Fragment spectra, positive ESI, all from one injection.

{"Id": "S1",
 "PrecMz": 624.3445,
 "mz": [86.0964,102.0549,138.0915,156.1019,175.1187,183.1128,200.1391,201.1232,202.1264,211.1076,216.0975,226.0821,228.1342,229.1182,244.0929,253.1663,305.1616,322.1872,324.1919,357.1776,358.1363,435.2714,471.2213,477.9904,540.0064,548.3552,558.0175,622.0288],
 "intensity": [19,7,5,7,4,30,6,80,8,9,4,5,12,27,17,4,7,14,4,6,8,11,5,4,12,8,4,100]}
Low-mass fragments fit 156.1019 C8H14NO2+, 102.0549 C4H8NO2+, 86.0964 C5H12N+. Often a marker: 86.0964 (leucine or isoleucine immonium); isomers are possible. No confident formula. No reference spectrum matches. Retention time: 270 s.

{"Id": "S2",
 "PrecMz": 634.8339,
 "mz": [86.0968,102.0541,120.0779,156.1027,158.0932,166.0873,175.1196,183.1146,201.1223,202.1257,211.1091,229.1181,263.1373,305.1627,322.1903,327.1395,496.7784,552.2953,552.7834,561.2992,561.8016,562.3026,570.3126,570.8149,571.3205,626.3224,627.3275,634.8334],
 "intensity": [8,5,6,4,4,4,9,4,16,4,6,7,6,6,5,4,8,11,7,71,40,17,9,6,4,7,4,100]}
Low-mass fragments fit 102.0541 C4H8NO2+, 86.0968 C5H12N+. No confident formula. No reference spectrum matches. Retention time: 271 s.

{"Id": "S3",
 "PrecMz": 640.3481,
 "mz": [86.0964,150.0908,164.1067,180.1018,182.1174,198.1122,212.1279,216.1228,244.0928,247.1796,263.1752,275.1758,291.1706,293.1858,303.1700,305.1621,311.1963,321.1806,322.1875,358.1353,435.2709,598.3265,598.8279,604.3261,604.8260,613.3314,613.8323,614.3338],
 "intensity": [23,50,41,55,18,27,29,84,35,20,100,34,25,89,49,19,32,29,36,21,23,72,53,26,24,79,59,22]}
Mass differences fit 2 H2O to 604.3261. Low-mass fragments fit 164.1067 C10H14NO+, 150.0908 C9H12NO+, 86.0964 C5H12N+. Often a marker: 86.0964 (leucine or isoleucine immonium); isomers are possible. No confident formula. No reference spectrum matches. Retention time: 263 s.

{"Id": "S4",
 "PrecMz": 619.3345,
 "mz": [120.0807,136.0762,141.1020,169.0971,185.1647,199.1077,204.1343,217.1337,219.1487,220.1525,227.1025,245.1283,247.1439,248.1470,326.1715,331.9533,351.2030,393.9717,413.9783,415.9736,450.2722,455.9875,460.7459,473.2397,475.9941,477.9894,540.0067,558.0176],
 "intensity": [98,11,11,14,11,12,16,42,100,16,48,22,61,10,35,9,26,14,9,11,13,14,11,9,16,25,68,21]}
Low-mass fragments fit 169.0971 C8H13N2O2+, 141.1020 C7H13N2O+, 120.0807 C8H10N+. Often a marker: 120.0807 (phenylalanine immonium); isomers are possible. No confident formula. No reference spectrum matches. Retention time: 278 s.

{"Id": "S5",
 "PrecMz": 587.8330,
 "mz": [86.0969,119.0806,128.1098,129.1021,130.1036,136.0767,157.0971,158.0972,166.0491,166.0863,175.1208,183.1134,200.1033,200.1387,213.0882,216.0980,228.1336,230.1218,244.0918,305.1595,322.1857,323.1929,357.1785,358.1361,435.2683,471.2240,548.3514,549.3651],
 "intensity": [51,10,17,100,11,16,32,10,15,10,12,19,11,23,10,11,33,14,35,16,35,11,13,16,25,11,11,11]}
Low-mass fragments fit 166.0863 C9H12NO2+, 157.0971 C7H13N2O2+, 129.1021 C6H13N2O+, 86.0969 C5H12N+. Often a marker: 86.0969 (leucine or isoleucine immonium); isomers are possible. No confident formula. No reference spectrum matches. Retention time: 276 s.

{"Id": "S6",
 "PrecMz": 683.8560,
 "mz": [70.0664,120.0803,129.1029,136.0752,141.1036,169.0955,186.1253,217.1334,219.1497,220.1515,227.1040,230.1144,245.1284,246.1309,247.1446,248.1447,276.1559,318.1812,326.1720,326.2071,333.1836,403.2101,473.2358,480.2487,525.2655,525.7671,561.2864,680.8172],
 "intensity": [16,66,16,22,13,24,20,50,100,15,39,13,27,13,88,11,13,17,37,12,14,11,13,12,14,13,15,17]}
Low-mass fragments fit 136.0752 C8H10NO+, 120.0803 C8H10N+. Often a marker: 136.0752 (tyrosine immonium), 120.0803 (phenylalanine immonium); isomers are possible. No confident formula. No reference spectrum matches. Retention time: 279 s.

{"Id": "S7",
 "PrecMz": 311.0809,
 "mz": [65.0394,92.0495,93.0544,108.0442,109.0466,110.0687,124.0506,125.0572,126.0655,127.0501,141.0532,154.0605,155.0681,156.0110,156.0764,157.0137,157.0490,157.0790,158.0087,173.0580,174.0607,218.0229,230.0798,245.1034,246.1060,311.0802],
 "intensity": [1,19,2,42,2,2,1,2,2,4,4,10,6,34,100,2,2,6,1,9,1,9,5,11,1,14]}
Likely Sulfadimethoxine, COc1cc(NS(=O)(=O)c2ccc(N)cc2)nc(OC)n1 (C12H14N4O4S, [M+H]+). Retention time: 274 s.
Possible structures for C12H14N4O4S [M+H]+ (probability): Sulfadimethoxine, COc1cc(NS(=O)(=O)c2ccc(N)cc2)nc(OC)n1, p=79%; sulphamoprine, COc1cc(OC)nc(NS(=O)(=O)c2ccc(N)cc2)n1, p=9%; Sulfadoxine, COc1ncnc(NS(=O)(=O)c2ccc(N)cc2)c1OC, p=5%; not listed, p=7%
Peak assignments: 92.0495: C6H6N+; 108.0442: C6H6NO+; 127.0501: C5H7N2O2+ (loss of C7H8N2O2S); 154.0605: C6H8N3O2+ (loss of C6H7NO2S); 156.0110: C6H6NO2S+ (loss of C6H9N3O2); 156.0764: C6H10N3O2+ (loss of C6H5NO2S); 218.0229: C6H8N3O4S+ (loss of C6H7N); 245.1034: C12H13N4O2+ (loss of H2O2S); 311.0802: C12H15N4O4S+ (precursor)

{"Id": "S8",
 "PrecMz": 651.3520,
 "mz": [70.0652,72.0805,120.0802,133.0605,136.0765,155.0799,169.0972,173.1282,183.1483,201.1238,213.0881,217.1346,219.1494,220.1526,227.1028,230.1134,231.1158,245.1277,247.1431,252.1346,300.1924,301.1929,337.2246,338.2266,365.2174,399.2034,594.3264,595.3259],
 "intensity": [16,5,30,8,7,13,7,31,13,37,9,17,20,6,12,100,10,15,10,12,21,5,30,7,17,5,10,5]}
Low-mass fragments fit 173.1282 C8H17N2O2+, 169.0972 C8H13N2O2+, 120.0802 C8H10N+, 72.0805 C4H10N+, 70.0652 C4H8N+. Often a marker: 120.0802 (phenylalanine immonium), 70.0652 (proline immonium); isomers are possible. No confident formula. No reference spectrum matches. Retention time: 282 s.

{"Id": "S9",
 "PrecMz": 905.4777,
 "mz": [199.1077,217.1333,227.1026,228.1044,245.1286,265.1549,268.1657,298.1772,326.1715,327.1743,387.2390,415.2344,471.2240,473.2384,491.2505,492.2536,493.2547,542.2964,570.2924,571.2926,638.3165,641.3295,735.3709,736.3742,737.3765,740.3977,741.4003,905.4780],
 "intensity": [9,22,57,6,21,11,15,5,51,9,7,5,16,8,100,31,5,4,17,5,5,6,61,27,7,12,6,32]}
[M+H]+ of C46H64N8O11; probably CC(NC(=O)C(N)C(C)C)C(=O)N1CCCC1C(=O)NC(Cc1ccccc1)C(=O)N1CCCC1C(=O)NC(CCC(=O)O)C(=O)NC(C(=O)NC(Cc1ccccc1)C(=O)O)C(C)C or a near isomer. Likely class: Carboxylic acids and derivatives. Retention time: 285 s.
Possible structures for C46H64N8O11 [M+H]+ (probability): CC(NC(=O)C(N)C(C)C)C(=O)N1CCCC1C(=O)NC(Cc1ccccc1)C(=O)N1CCCC1C(=O)NC(CCC(=O)O)C(=O)NC(C(=O)NC(Cc1ccccc1)C(=O)O)C(C)C, p=78%; not listed, p=22%
Peak assignments: 199.1077: C9H15N2O3+; 217.1333: C13H17N2O+; 245.1286: C14H17N2O2+; 265.1549: C14H21N2O3+; 268.1657: C13H22N3O3+; 298.1772: C15H20N7+; 387.2390: C21H31N4O3+; 570.2924: C29H40N5O7+; 638.3165: C33H44N5O8+; 905.4780: C46H65N8O11+ (precursor)

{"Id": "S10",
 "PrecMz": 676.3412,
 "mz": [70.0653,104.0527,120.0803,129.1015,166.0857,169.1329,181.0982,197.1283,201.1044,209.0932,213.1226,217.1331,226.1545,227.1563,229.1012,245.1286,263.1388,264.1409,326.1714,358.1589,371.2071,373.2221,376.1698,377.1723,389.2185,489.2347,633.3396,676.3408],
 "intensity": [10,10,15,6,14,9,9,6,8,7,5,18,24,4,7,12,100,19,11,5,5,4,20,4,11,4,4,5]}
Low-mass fragments fit 169.1329 C9H17N2O+, 120.0803 C8H10N+, 70.0653 C4H8N+. Often a marker: 120.0803 (phenylalanine immonium); isomers are possible. No confident formula. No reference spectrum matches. Retention time: 274 s.

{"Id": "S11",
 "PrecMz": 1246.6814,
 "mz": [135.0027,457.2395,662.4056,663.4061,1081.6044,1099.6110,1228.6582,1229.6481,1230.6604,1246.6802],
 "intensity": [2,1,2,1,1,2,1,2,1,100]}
Best ion formula, uncertain: C56H92N15O17+. Retention time: 271 s.
Possible structures for C56H91N15O17 [M+H]+ (probability): CCC(C)C1NC(=O)C(CCCN=C(N)N)NC(=O)C(CC(C)C)NC(=O)C(C(O)C(C)C)NC(=O)C(NC(=O)C(CC(C)C)NC(=O)C2(N)CC2)C(c2ccccc2)OC(=O)C(CO)NC(=O)C(C(O)C(N)=O)NC(=O)CNC(=O)C(C(C)O)NC1=O, p=11%; not listed, p=89%
Peak assignments: 135.0027: C2H3N2O5+; 1229.6481: C56H89N14O17+ (loss of NH3); 1230.6604: C56H90N14O17+•; 1246.6802: C56H92N15O17+ (precursor)

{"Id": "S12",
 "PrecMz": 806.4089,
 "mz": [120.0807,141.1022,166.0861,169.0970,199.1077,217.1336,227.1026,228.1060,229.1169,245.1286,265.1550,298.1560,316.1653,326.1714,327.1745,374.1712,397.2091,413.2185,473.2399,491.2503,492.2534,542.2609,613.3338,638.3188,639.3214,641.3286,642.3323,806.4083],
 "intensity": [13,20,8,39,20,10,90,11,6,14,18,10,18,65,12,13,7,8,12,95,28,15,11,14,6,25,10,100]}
[M+H]+ of C41H55N7O10; probably CC(N)C(=O)N1CCCC1C(=O)NC(Cc1ccccc1)C(=O)N1CCCC1C(=O)NC(CCC(=O)O)C(=O)NC(C(=O)NC(Cc1ccccc1)C(=O)O)C(C)C or a near isomer. Likely class: Carboxylic acids and derivatives. Retention time: 277 s.
Possible structures for C41H55N7O10 [M+H]+ (probability): CC(N)C(=O)N1CCCC1C(=O)NC(Cc1ccccc1)C(=O)N1CCCC1C(=O)NC(CCC(=O)O)C(=O)NC(C(=O)NC(Cc1ccccc1)C(=O)O)C(C)C, p=74%; not listed, p=26%
Peak assignments: 120.0807: C8H10N+; 141.1022: C7H13N2O+; 166.0861: C9H12NO2+; 169.0970: C8H13N2O2+; 199.1077: C9H15N2O3+; 217.1336: C13H17N2O+; 245.1286: C14H17N2O2+; 265.1550: C14H21N2O3+; 298.1560: C19H22O3+•; 316.1653: C17H22N3O3+; 413.2185: C22H29N4O4+; 542.2609: C27H36N5O7+; 806.4083: C41H56N7O10+ (precursor)

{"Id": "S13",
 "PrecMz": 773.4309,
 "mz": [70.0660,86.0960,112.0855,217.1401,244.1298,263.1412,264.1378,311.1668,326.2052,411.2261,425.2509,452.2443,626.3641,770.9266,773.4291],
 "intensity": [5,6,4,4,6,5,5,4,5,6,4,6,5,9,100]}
Best ion formula, uncertain: C36H57N10O9+. This scan alone may not settle the call. Retention time: 275 s.
Peak assignments: 86.0960: C5H12N+; 217.1401: C7H17N6O2+; 244.1298: C11H14N7+; 263.1412: C17H17N3+•; 264.1378: C18H18NO+; 626.3641: C32H48N7O6+ (loss of C4H9N3O3); 773.4291: C36H57N10O9+ (precursor)

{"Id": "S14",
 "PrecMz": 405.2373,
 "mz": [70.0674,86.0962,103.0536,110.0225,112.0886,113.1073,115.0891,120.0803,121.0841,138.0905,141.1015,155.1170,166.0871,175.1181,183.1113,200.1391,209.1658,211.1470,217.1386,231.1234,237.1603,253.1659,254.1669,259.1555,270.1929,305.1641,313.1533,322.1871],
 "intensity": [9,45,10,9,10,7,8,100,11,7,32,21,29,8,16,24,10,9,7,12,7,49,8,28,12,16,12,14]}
Low-mass fragments fit 120.0803 C8H10N+, 113.1073 C6H13N2+, 103.0536 C8H7+, 86.0962 C5H12N+. Often a marker: 120.0803 (phenylalanine immonium), 86.0962 (leucine or isoleucine immonium); isomers are possible. No confident formula. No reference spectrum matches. Retention time: 280 s.

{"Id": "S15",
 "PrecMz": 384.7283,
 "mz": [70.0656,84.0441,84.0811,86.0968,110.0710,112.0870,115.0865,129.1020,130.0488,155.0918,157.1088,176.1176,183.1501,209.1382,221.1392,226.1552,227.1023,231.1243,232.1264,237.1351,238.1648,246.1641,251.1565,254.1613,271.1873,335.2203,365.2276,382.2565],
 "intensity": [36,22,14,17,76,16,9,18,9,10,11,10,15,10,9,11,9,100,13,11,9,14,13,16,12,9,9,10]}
Low-mass fragments fit 129.1020 C6H13N2O+, 115.0865 C5H11N2O+, 112.0870 C5H10N3+, 110.0710 C5H8N3+, 86.0968 C5H12N+, 84.0811 C5H10N+, 84.0441 C4H6NO+, 70.0656 C4H8N+. Often a marker: 110.0710 (histidine immonium), 86.0968 (leucine or isoleucine immonium), 84.0441 (glutamate or glutamine fragment); isomers are possible. No confident formula. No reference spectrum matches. Retention time: 272 s.

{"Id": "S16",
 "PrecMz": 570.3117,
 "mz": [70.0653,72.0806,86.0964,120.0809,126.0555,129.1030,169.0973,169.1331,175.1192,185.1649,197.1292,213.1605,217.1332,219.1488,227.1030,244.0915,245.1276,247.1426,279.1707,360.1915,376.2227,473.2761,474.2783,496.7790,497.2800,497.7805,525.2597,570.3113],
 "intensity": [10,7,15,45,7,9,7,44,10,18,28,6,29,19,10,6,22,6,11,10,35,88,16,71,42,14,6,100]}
Low-mass fragments fit 169.1331 C9H17N2O+, 169.0973 C8H13N2O2+, 120.0809 C8H10N+, 86.0964 C5H12N+, 72.0806 C4H10N+, 70.0653 C4H8N+. Often a marker: 120.0809 (phenylalanine immonium), 86.0964 (leucine or isoleucine immonium); isomers are possible. No confident formula. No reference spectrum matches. Retention time: 266 s.

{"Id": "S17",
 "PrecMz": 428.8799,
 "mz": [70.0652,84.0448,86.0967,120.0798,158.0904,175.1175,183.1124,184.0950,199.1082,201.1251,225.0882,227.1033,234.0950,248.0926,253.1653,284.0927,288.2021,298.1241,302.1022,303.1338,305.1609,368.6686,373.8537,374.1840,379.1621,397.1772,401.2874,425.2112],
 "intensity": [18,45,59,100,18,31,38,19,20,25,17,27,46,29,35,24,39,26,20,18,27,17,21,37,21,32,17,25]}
Low-mass fragments fit 86.0967 C5H12N+, 84.0448 C4H6NO+, 70.0652 C4H8N+. Often a marker: 86.0967 (leucine or isoleucine immonium), 84.0448 (glutamate or glutamine fragment), 70.0652 (proline immonium); isomers are possible. No confident formula. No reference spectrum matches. Retention time: 271 s.

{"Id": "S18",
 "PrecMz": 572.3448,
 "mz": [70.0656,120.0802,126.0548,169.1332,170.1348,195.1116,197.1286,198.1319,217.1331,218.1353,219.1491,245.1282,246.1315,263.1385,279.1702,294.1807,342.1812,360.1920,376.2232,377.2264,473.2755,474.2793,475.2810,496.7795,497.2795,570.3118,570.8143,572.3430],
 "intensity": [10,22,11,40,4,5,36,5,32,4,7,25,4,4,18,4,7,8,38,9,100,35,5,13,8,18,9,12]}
[M+H]+ of C30H45N5O6; a weak lead is CC(C)CC(NC(=O)C(Cc1ccccc1)NC(=O)C1CCCN1C(=O)C1CCCN1C(=O)C(N)C(C)C)C(=O)O or something close to it. Retention time: 267 s.
Possible structures for C30H45N5O6 [M+H]+ (probability): CC(C)CC(NC(=O)C(Cc1ccccc1)NC(=O)C1CCCN1C(=O)C1CCCN1C(=O)C(N)C(C)C)C(=O)O, p=54%; CCC(C)C(NC(=O)C(Cc1ccccc1)NC(=O)C1CCCN1C(=O)C1CCCN1C(=O)C(N)C(C)C)C(=O)O (in silico), p=5%; not listed, p=41%
Peak assignments: 70.0656: C4H8N+; 120.0802: C8H10N+; 126.0548: C6H8NO2+; 169.1332: C9H17N2O+; 195.1116: C10H15N2O2+; 197.1286: C10H17N2O2+; 217.1331: C13H17N2O+; 219.1491: C13H19N2O+; 245.1282: C14H17N2O2+; 263.1385: C14H19N2O3+; 279.1702: C15H23N2O3+; 294.1807: C15H24N3O3+; 342.1812: C19H24N3O3+; 360.1920: C19H26N3O4+; 376.2232: C20H30N3O4+ (loss of C10H16N2O2); 473.2755: C25H37N4O5+ (loss of C5H9NO); 572.3430: C30H46N5O6+ (precursor)

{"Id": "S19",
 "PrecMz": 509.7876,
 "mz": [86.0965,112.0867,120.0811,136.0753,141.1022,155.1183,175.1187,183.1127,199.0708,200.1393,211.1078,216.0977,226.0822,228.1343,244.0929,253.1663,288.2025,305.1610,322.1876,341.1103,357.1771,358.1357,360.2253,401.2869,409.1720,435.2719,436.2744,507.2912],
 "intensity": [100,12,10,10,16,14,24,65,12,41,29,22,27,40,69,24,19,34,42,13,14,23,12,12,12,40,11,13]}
Low-mass fragments fit 141.1022 C7H13N2O+, 136.0753 C8H10NO+, 120.0811 C8H10N+, 112.0867 C5H10N3+, 86.0965 C5H12N+. Often a marker: 86.0965 (leucine or isoleucine immonium); isomers are possible. No confident formula. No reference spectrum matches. Retention time: 261 s.

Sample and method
Source given for the study: food metagenome
MS platform: maXis
Method: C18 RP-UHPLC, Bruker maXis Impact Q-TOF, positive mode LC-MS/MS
Material: food and beverage
Extract: ethanol
Study: Global Foodomics dataset 3500
Keywords: food
Accession: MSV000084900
